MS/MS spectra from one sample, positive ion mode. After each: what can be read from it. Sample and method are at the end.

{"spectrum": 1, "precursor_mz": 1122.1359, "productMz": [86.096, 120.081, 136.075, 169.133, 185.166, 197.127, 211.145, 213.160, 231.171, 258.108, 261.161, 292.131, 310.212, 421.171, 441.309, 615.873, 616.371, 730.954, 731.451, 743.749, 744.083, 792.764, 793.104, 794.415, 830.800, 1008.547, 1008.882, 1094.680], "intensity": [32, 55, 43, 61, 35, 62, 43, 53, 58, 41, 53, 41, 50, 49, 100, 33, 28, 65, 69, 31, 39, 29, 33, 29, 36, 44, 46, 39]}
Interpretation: By mass alone: 136.075 C8H10NO+, 120.081 C8H10N+, 86.096 C5H12N+. Retention time: 5.3 min.

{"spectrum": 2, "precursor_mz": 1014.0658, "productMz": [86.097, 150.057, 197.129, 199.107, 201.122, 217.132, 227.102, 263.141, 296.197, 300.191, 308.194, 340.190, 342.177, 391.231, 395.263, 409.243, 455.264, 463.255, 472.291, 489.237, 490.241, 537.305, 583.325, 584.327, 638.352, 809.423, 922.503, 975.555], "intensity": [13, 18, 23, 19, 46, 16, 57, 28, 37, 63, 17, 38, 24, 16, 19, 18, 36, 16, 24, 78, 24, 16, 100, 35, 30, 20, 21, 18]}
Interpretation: By mass alone: 86.097 C5H12N+. Retention time: 5.3 min.

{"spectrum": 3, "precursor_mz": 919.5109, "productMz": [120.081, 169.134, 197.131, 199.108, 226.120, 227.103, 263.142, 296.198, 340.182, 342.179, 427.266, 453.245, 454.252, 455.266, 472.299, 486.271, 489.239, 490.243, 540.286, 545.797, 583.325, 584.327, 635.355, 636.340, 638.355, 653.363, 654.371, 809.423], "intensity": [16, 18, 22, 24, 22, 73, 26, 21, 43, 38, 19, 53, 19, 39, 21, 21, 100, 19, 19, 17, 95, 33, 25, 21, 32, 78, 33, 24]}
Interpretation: By mass alone: 169.134 C9H17N2O+. Retention time: 5.2 min.

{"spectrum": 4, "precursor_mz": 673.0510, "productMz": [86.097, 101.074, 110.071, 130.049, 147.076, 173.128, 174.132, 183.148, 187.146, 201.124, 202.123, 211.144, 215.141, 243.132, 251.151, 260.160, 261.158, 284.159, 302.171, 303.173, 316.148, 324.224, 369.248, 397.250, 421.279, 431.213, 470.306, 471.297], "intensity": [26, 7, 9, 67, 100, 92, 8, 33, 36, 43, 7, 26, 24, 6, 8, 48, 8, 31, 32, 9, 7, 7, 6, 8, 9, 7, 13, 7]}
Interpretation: By mass alone: 173.128 C8H17N2O2+, 147.076 C5H11N2O3+, 110.071 C5H8N3+. Retention time: 5.1 min.

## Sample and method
Source given for the study: food metagenome
MS platform: maXis
Study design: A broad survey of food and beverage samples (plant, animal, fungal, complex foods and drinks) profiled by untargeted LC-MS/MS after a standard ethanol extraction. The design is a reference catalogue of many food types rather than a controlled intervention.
Material: Cheese_buffalo_curd
Extract: ethanol-water (19:1)
Setting: solid material, frozen
Method: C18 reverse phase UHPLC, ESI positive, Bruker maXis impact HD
Project: GFOP - Food - Beverage - Data set 1
